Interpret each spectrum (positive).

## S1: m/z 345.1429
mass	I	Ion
345.1422	100	precursor
207.0500	4	C8H10NNaO4+•
204.0629	27	C9H11NNaO3+
130.1316	4
124.0475	4
123.0439	20	C7H7O2+
84.0809	5	C5H10N+
77.9253	4
Ion formula probably C16H22N2NaO5+. Observed at 2.5 min.

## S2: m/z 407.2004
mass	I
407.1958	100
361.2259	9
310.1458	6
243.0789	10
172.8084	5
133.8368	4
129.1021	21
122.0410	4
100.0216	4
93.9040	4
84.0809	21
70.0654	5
Small ions: 129.1021 C6H13N2O+, 84.0809 C5H10N+, 70.0654 C4H8N+. Tentative formulas, best first: C21H31N2O4S+ (73% of fragment height). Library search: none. Observed at 2.5 min.

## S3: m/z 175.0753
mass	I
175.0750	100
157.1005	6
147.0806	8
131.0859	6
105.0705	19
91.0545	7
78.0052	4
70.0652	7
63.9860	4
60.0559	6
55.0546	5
Mass differences fit CO to 147.0806, CO2 to 131.0859. Small ions: 131.0859 C10H11+, 105.0705 C8H9+, 91.0545 C7H7+, 70.0652 C4H8N+, 55.0546 C4H7+. No formula scored well. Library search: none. Observed at 2.5 min.

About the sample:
Organism: Mus musculus
MS platform: Q Exactive
Sample metadata: time: day 48; material: feces; setting: chronic disruption of rhythms; latitude and longitude as deposited: 40.10 N, 107.25 W; method: C18 reverse phase, positive mode, Q Exactive; treatment: heat-killed Mycobacterium vaccae immunization (vs vehicle); strain: C57BL/6N; social defeat: SHC
Project: ONR Primary - Stool
Accession: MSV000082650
